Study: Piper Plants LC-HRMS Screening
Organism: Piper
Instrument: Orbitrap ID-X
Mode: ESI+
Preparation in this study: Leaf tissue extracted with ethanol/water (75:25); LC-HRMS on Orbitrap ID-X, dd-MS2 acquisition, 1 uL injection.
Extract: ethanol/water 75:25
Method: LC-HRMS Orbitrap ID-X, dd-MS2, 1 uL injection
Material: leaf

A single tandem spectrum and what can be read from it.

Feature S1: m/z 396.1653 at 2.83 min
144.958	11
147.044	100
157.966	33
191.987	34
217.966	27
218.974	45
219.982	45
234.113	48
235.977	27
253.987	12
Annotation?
Ion formula probably C19H26NO8+. Much of the strong signal is not assigned to this ion.
